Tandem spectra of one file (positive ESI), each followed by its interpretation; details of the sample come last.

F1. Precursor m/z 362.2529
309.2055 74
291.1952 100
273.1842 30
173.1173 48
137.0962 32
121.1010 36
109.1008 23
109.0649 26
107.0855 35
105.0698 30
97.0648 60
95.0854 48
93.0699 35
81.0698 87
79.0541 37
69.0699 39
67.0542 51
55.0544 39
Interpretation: [M+NH4]+ of C18H32O6; a weak lead is delta14-9-PhytoF, CCC(O)C=CC(O)C1CC(O)C(CCCCCCCC(=O)O)O1 or something close to it. Confidence 0.58. RT 287 s.
Structure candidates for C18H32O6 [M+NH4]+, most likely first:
13% delta14-10-PhytoF, CCC(O)C=CC1OC(C(O)CCCCCCCC(=O)O)CC1O
9% delta14-9-PhytoF, CCC(O)C=CC(O)C1CC(O)C(CCCCCCCC(=O)O)O1
4% delta10-13-PhytoF, CCC1OC(C(O)C=CC(O)CCCCCCCC(=O)O)CC1O
4% FA 18:2+4O, CCC(O)C1CC(O)C(C=CC(O)CCCCCCCC(=O)O)O1
70% other
Annotated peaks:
309.2055 = C18H29O4+ (loss of 2 H2O + NH3)
291.1952 = C18H27O3+ (loss of H9NO3)
273.1842 = C18H25O2+ (loss of H11NO4)
173.1173 = C9H17O3+ (loss of C9H19NO3)
137.0962 = C9H13O+
121.1010 = C9H13+
109.1008 = C8H13+
109.0649 = C7H9O+
107.0855 = C8H11+
105.0698 = C8H9+
97.0648 = C6H9O+
95.0854 = C7H11+
93.0699 = C7H9+
81.0698 = C6H9+
79.0541 = C6H7+
69.0699 = C5H9+
67.0542 = C5H7+
55.0544 = C4H7+

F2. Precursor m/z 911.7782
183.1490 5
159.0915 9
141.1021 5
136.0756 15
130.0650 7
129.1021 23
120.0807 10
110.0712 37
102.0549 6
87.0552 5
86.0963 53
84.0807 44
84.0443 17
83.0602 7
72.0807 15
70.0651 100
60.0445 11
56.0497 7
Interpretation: By mass alone: 159.0915 C10H11N2+, 136.0756 C8H10NO+, 130.0650 C9H8N+, 129.1021 C6H13N2O+, 120.0807 C8H10N+, 110.0712 C5H8N3+, 102.0549 C4H8NO2+, 87.0552 C3H7N2O+, 86.0963 C5H12N+, 84.0807 C5H10N+, 84.0443 C4H6NO+, 83.0602 C4H7N2+, 72.0807 C4H10N+, 70.0651 C4H8N+, 60.0445 C2H6NO+, 56.0497 C3H6N+. RT 288 s.

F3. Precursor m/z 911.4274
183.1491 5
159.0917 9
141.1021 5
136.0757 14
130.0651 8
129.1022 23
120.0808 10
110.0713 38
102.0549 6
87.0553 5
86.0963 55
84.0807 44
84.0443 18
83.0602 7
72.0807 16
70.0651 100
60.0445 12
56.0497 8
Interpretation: By mass alone: 159.0917 C10H11N2+, 136.0757 C8H10NO+, 130.0651 C9H8N+, 129.1022 C6H13N2O+, 120.0808 C8H10N+, 110.0713 C5H8N3+, 102.0549 C4H8NO2+, 87.0553 C3H7N2O+, 86.0963 C5H12N+, 84.0807 C5H10N+, 84.0443 C4H6NO+, 83.0602 C4H7N2+, 72.0807 C4H10N+, 70.0651 C4H8N+, 60.0445 C2H6NO+, 56.0497 C3H6N+. RT 289 s.

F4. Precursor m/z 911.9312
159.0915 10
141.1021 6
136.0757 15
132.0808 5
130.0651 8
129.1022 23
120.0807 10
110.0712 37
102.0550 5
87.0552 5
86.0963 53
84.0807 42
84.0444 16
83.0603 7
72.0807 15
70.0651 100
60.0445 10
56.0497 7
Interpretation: By mass alone: 159.0915 C10H11N2+, 141.1021 C7H13N2O+, 136.0757 C8H10NO+, 132.0808 C9H10N+, 130.0651 C9H8N+, 129.1022 C6H13N2O+, 120.0807 C8H10N+, 110.0712 C5H8N3+, 102.0550 C4H8NO2+, 87.0552 C3H7N2O+, 86.0963 C5H12N+, 84.0807 C5H10N+, 84.0444 C4H6NO+, 83.0603 C4H7N2+, 72.0807 C4H10N+, 70.0651 C4H8N+, 60.0445 C2H6NO+, 56.0497 C3H6N+. RT 289 s.

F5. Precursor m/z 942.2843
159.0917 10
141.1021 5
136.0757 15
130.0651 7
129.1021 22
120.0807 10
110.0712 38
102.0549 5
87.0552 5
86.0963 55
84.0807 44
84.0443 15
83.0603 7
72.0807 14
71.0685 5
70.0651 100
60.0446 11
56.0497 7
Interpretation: By mass alone: 159.0917 C10H11N2+, 136.0757 C8H10NO+, 130.0651 C9H8N+, 129.1021 C6H13N2O+, 120.0807 C8H10N+, 110.0712 C5H8N3+, 102.0549 C4H8NO2+, 86.0963 C5H12N+, 84.0807 C5H10N+, 84.0443 C4H6NO+, 83.0603 C4H7N2+, 72.0807 C4H10N+, 70.0651 C4H8N+, 60.0446 C2H6NO+, 56.0497 C3H6N+. RT 290 s.

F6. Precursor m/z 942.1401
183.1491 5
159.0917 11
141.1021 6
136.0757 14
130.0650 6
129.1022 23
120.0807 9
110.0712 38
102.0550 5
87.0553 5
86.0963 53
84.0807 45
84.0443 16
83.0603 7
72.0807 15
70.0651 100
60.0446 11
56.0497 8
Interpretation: By mass alone: 159.0917 C10H11N2+, 141.1021 C7H13N2O+, 136.0757 C8H10NO+, 130.0650 C9H8N+, 129.1022 C6H13N2O+, 120.0807 C8H10N+, 110.0712 C5H8N3+, 102.0550 C4H8NO2+, 87.0553 C3H7N2O+, 86.0963 C5H12N+, 84.0807 C5H10N+, 84.0443 C4H6NO+, 83.0603 C4H7N2+, 72.0807 C4H10N+, 70.0651 C4H8N+, 60.0446 C2H6NO+, 56.0497 C3H6N+. RT 291 s.

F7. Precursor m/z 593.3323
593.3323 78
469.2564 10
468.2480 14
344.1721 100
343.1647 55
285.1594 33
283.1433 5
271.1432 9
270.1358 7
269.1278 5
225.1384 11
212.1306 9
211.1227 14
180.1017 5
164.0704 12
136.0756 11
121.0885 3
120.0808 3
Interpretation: C33H45N4O6+; most likely C33H44N4O6 as [M+H]+. No structure assigned. Class: Tetrapyrroles and derivatives. Confidence 0.74. RT 292 s.
Structure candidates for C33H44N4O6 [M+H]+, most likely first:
17% CCC1=C(C)C(CC2=NC(=Cc3[nH]c(CC4NC(=O)C(C)C4CC)c(C)c3CCC(=O)O)C(CCC(=O)O)=C2C)NC1=O (in silico)
83% other
Annotated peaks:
593.3323 = C33H45N4O6+ (precursor)
468.2480 = C26H34N3O5+ (loss of C7H11NO)
344.1721 = C19H24N2O4+•
343.1647 = C19H23N2O4+
285.1594 = C17H21N2O2+
283.1433 = C17H19N2O2+
271.1432 = C16H19N2O2+
269.1278 = C16H17N2O2+
225.1384 = C15H17N2+
211.1227 = C14H15N2+
180.1017 = C10H14NO2+
164.0704 = C9H10NO2+
136.0756 = C8H10NO+

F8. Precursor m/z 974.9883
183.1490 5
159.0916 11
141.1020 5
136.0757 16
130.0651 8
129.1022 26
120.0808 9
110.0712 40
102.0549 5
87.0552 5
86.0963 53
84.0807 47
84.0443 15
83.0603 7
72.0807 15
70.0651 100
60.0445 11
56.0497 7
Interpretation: By mass alone: 159.0916 C10H11N2+, 141.1020 C7H13N2O+, 136.0757 C8H10NO+, 130.0651 C9H8N+, 129.1022 C6H13N2O+, 120.0808 C8H10N+, 110.0712 C5H8N3+, 87.0552 C3H7N2O+, 86.0963 C5H12N+, 84.0807 C5H10N+, 84.0443 C4H6NO+, 83.0603 C4H7N2+, 72.0807 C4H10N+, 70.0651 C4H8N+, 60.0445 C2H6NO+, 56.0497 C3H6N+. RT 292 s.

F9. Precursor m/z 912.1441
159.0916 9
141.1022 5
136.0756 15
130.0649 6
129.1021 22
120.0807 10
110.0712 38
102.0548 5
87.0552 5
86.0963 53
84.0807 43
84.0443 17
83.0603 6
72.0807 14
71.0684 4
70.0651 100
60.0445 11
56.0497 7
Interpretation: By mass alone: 159.0916 C10H11N2+, 136.0756 C8H10NO+, 130.0649 C9H8N+, 129.1021 C6H13N2O+, 120.0807 C8H10N+, 110.0712 C5H8N3+, 102.0548 C4H8NO2+, 87.0552 C3H7N2O+, 86.0963 C5H12N+, 84.0807 C5H10N+, 84.0443 C4H6NO+, 83.0603 C4H7N2+, 72.0807 C4H10N+, 70.0651 C4H8N+, 60.0445 C2H6NO+, 56.0497 C3H6N+. RT 293 s.

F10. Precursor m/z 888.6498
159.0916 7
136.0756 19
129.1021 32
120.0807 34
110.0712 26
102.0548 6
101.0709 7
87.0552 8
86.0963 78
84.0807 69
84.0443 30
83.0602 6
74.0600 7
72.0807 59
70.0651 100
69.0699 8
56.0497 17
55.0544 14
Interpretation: By mass alone: 159.0916 C10H11N2+, 136.0756 C8H10NO+, 129.1021 C6H13N2O+, 120.0807 C8H10N+, 110.0712 C5H8N3+, 102.0548 C4H8NO2+, 101.0709 C4H9N2O+, 87.0552 C3H7N2O+, 86.0963 C5H12N+, 84.0807 C5H10N+, 84.0443 C4H6NO+, 83.0602 C4H7N2+, 74.0600 C3H8NO+, 72.0807 C4H10N+, 70.0651 C4H8N+, 69.0699 C5H9+, 56.0497 C3H6N+, 55.0544 C4H7+. RT 296 s.

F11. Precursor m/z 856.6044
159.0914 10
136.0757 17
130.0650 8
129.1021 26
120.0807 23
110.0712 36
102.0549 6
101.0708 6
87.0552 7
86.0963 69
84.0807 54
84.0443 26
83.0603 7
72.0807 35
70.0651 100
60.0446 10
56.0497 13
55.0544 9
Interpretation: By mass alone: 159.0914 C10H11N2+, 136.0757 C8H10NO+, 130.0650 C9H8N+, 129.1021 C6H13N2O+, 120.0807 C8H10N+, 110.0712 C5H8N3+, 102.0549 C4H8NO2+, 101.0708 C4H9N2O+, 87.0552 C3H7N2O+, 86.0963 C5H12N+, 84.0807 C5H10N+, 84.0443 C4H6NO+, 83.0603 C4H7N2+, 72.0807 C4H10N+, 70.0651 C4H8N+, 60.0446 C2H6NO+, 56.0497 C3H6N+, 55.0544 C4H7+. RT 297 s.

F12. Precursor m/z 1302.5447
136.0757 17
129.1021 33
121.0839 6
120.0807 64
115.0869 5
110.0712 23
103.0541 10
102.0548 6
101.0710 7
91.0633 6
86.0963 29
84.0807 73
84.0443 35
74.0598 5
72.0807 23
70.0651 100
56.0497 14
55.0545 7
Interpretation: By mass alone: 136.0757 C8H10NO+, 129.1021 C6H13N2O+, 120.0807 C8H10N+, 115.0869 C5H11N2O+, 110.0712 C5H8N3+, 103.0541 C8H7+, 102.0548 C4H8NO2+, 101.0710 C4H9N2O+, 86.0963 C5H12N+, 84.0807 C5H10N+, 84.0443 C4H6NO+, 74.0598 C3H8NO+, 72.0807 C4H10N+, 70.0651 C4H8N+, 56.0497 C3H6N+, 55.0545 C4H7+. RT 298 s.

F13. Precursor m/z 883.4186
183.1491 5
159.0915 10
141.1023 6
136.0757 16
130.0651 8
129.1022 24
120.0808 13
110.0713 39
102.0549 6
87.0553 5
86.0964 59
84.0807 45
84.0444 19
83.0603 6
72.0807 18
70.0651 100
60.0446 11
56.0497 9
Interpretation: By mass alone: 159.0915 C10H11N2+, 141.1023 C7H13N2O+, 136.0757 C8H10NO+, 130.0651 C9H8N+, 129.1022 C6H13N2O+, 120.0808 C8H10N+, 110.0713 C5H8N3+, 102.0549 C4H8NO2+, 87.0553 C3H7N2O+, 86.0964 C5H12N+, 84.0807 C5H10N+, 84.0444 C4H6NO+, 83.0603 C4H7N2+, 72.0807 C4H10N+, 70.0651 C4H8N+, 60.0446 C2H6NO+, 56.0497 C3H6N+. RT 299 s.

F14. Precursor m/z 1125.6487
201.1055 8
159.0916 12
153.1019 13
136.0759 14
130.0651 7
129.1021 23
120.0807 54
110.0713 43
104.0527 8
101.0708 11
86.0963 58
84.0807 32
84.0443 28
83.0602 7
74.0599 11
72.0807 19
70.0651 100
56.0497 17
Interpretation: By mass alone: 159.0916 C10H11N2+, 153.1019 C8H13N2O+, 136.0759 C8H10NO+, 130.0651 C9H8N+, 129.1021 C6H13N2O+, 120.0807 C8H10N+, 110.0713 C5H8N3+, 101.0708 C4H9N2O+, 86.0963 C5H12N+, 84.0807 C5H10N+, 84.0443 C4H6NO+, 83.0602 C4H7N2+, 74.0599 C3H8NO+, 72.0807 C4H10N+, 70.0651 C4H8N+, 56.0497 C3H6N+. RT 300 s.

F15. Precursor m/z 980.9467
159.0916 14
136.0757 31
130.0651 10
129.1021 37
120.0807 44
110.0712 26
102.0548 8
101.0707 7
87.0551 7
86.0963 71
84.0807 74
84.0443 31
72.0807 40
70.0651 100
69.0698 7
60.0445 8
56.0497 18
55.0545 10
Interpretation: By mass alone: 159.0916 C10H11N2+, 136.0757 C8H10NO+, 130.0651 C9H8N+, 129.1021 C6H13N2O+, 120.0807 C8H10N+, 110.0712 C5H8N3+, 102.0548 C4H8NO2+, 101.0707 C4H9N2O+, 87.0551 C3H7N2O+, 86.0963 C5H12N+, 84.0807 C5H10N+, 84.0443 C4H6NO+, 72.0807 C4H10N+, 70.0651 C4H8N+, 69.0698 C5H9+, 60.0445 C2H6NO+, 56.0497 C3H6N+, 55.0545 C4H7+. RT 301 s.

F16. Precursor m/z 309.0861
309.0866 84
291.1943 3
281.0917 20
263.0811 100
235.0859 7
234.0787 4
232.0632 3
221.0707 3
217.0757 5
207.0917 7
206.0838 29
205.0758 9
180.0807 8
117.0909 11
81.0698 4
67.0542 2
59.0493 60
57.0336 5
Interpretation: Likely Flazin, O=C(O)c1cc2c([nH]c3ccccc32)c(-c2ccc(CO)o2)n1 (C17H12N2O4, [M+H]+). Class: Harmala alkaloids. Confidence 0.71. RT 301 s.
Structure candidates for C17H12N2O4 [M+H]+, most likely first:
71% Flazin, O=C(O)c1cc2c([nH]c3ccccc32)c(-c2ccc(CO)o2)n1
29% other
Annotated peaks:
309.0866 = C17H13N2O4+ (precursor)
281.0917 = C16H13N2O3+ (loss of CO)
263.0811 = C16H11N2O2+ (loss of CH2O2)
235.0859 = C15H11N2O+ (loss of C2H2O3)
217.0757 = C15H9N2+ (loss of C2H4O4)
207.0917 = C14H11N2+ (loss of C3H2O4)
206.0838 = C14H10N2+•
205.0758 = C14H9N2+ (loss of C3H4O4)
180.0807 = C13H10N+ (loss of C4H3NO4)
57.0336 = C3H5O+

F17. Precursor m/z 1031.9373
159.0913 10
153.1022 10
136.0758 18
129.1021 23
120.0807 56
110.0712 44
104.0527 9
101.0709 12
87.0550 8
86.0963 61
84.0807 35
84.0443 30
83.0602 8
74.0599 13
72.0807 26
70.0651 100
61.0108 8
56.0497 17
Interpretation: By mass alone: 159.0913 C10H11N2+, 153.1022 C8H13N2O+, 136.0758 C8H10NO+, 129.1021 C6H13N2O+, 120.0807 C8H10N+, 110.0712 C5H8N3+, 101.0709 C4H9N2O+, 87.0550 C3H7N2O+, 86.0963 C5H12N+, 84.0807 C5H10N+, 84.0443 C4H6NO+, 83.0602 C4H7N2+, 74.0599 C3H8NO+, 72.0807 C4H10N+, 70.0651 C4H8N+, 56.0497 C3H6N+. RT 301 s.

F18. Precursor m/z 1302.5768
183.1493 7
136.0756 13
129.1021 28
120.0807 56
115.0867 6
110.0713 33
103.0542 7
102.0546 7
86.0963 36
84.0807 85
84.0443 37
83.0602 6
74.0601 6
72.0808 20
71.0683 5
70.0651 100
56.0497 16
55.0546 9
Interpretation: By mass alone: 136.0756 C8H10NO+, 129.1021 C6H13N2O+, 120.0807 C8H10N+, 115.0867 C5H11N2O+, 110.0713 C5H8N3+, 103.0542 C8H7+, 102.0546 C4H8NO2+, 86.0963 C5H12N+, 84.0807 C5H10N+, 84.0443 C4H6NO+, 83.0602 C4H7N2+, 74.0601 C3H8NO+, 72.0808 C4H10N+, 70.0651 C4H8N+, 56.0497 C3H6N+, 55.0546 C4H7+. RT 302 s.

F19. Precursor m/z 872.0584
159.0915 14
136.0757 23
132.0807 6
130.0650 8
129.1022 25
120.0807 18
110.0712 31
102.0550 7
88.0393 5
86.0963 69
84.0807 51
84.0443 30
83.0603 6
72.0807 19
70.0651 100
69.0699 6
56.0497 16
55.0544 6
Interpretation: By mass alone: 159.0915 C10H11N2+, 136.0757 C8H10NO+, 132.0807 C9H10N+, 130.0650 C9H8N+, 129.1022 C6H13N2O+, 120.0807 C8H10N+, 110.0712 C5H8N3+, 102.0550 C4H8NO2+, 88.0393 C3H6NO2+, 86.0963 C5H12N+, 84.0807 C5H10N+, 84.0443 C4H6NO+, 83.0603 C4H7N2+, 72.0807 C4H10N+, 70.0651 C4H8N+, 69.0699 C5H9+, 56.0497 C3H6N+, 55.0544 C4H7+. RT 303 s.

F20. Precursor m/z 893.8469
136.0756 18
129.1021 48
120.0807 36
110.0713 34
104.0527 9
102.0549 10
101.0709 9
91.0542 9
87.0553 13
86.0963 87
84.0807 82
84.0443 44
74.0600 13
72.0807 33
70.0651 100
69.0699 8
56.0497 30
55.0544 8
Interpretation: By mass alone: 136.0756 C8H10NO+, 129.1021 C6H13N2O+, 120.0807 C8H10N+, 110.0713 C5H8N3+, 102.0549 C4H8NO2+, 101.0709 C4H9N2O+, 91.0542 C7H7+, 87.0553 C3H7N2O+, 86.0963 C5H12N+, 84.0807 C5H10N+, 84.0443 C4H6NO+, 74.0600 C3H8NO+, 72.0807 C4H10N+, 70.0651 C4H8N+, 69.0699 C5H9+, 56.0497 C3H6N+, 55.0544 C4H7+. RT 303 s.

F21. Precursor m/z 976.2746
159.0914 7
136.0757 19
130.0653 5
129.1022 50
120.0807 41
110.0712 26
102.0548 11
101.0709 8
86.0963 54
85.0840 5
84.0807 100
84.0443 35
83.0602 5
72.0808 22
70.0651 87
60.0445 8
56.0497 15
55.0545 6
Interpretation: By mass alone: 159.0914 C10H11N2+, 136.0757 C8H10NO+, 129.1022 C6H13N2O+, 120.0807 C8H10N+, 110.0712 C5H8N3+, 102.0548 C4H8NO2+, 101.0709 C4H9N2O+, 86.0963 C5H12N+, 84.0807 C5H10N+, 84.0443 C4H6NO+, 83.0602 C4H7N2+, 72.0808 C4H10N+, 70.0651 C4H8N+, 60.0445 C2H6NO+, 56.0497 C3H6N+, 55.0545 C4H7+. RT 308 s.

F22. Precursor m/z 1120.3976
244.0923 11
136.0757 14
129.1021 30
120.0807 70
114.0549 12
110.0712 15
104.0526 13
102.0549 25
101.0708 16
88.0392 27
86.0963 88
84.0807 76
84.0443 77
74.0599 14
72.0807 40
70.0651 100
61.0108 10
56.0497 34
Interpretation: By mass alone: 136.0757 C8H10NO+, 129.1021 C6H13N2O+, 120.0807 C8H10N+, 114.0549 C5H8NO2+, 110.0712 C5H8N3+, 102.0549 C4H8NO2+, 101.0708 C4H9N2O+, 88.0392 C3H6NO2+, 86.0963 C5H12N+, 84.0807 C5H10N+, 84.0443 C4H6NO+, 74.0599 C3H8NO+, 72.0807 C4H10N+, 70.0651 C4H8N+, 56.0497 C3H6N+. RT 308 s.

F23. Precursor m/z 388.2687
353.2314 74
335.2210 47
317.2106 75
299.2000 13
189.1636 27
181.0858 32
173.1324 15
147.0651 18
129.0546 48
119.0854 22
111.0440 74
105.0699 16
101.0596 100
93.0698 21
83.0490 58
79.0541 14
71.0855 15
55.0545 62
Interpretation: Tentatively 6-keto-PGF1a, CCCCCC(O)C=CC1C(O)CC(O)C1CC(=O)CCCCC(=O)O (C20H34O6, [M+NH4]+). Class: Fatty Acyls. Confidence 0.61. RT 308 s.
Structure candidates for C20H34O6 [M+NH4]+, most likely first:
61% 6-keto-PGF1a, CCCCCC(O)C=CC1C(O)CC(O)C1CC(=O)CCCCC(=O)O
5% CCCCCC(O)C=CC1C(O)CC2OC(C(O)CCCC(=O)O)CC21
4% CCCCCC=CCC(O)C=CC(O)C1CC(O)C(CCCC(=O)O)O1
30% other
Annotated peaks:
353.2314 = C20H33O5+ (loss of H2O + NH3)
335.2210 = C20H31O4+ (loss of 2 H2O + NH3)
317.2106 = C20H29O3+ (loss of H9NO3)
299.2000 = C20H27O2+ (loss of H11NO4)
189.1636 = C14H21+ (loss of C6H17NO6)
181.0858 = C10H13O3+
173.1324 = C13H17+
147.0651 = C6H11O4+
129.0546 = C6H9O3+
119.0854 = C9H11+
111.0440 = C6H7O2+
105.0699 = C8H9+
101.0596 = C5H9O2+
93.0698 = C7H9+
83.0490 = C5H7O+
79.0541 = C6H7+
71.0855 = C5H11+
55.0545 = C4H7+

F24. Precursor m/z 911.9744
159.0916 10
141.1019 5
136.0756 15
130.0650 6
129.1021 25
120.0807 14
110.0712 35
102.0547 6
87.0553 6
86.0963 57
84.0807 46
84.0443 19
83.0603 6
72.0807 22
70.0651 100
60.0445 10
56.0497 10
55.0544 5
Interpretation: By mass alone: 159.0916 C10H11N2+, 136.0756 C8H10NO+, 130.0650 C9H8N+, 129.1021 C6H13N2O+, 120.0807 C8H10N+, 110.0712 C5H8N3+, 102.0547 C4H8NO2+, 87.0553 C3H7N2O+, 86.0963 C5H12N+, 84.0807 C5H10N+, 84.0443 C4H6NO+, 83.0603 C4H7N2+, 72.0807 C4H10N+, 70.0651 C4H8N+, 60.0445 C2H6NO+, 56.0497 C3H6N+, 55.0544 C4H7+. RT 309 s.

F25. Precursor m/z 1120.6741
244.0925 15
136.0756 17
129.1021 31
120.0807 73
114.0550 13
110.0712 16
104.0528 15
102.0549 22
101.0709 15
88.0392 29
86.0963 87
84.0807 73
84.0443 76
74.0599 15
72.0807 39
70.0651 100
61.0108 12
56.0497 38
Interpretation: By mass alone: 136.0756 C8H10NO+, 129.1021 C6H13N2O+, 120.0807 C8H10N+, 114.0550 C5H8NO2+, 110.0712 C5H8N3+, 102.0549 C4H8NO2+, 101.0709 C4H9N2O+, 88.0392 C3H6NO2+, 86.0963 C5H12N+, 84.0807 C5H10N+, 84.0443 C4H6NO+, 74.0599 C3H8NO+, 72.0807 C4H10N+, 70.0651 C4H8N+, 56.0497 C3H6N+. RT 309 s.

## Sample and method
Organism or sample type: Mus musculus
MS platform: Q Exactive
Preparation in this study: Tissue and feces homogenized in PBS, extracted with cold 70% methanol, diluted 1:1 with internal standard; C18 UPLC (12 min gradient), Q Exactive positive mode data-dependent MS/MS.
Run details: material: cecum; extract: 70% methanol; genotype: Baat knockout
Dataset: BAAT knockout mouse metabolome
Tags: Mouse, bile acid, BAAT
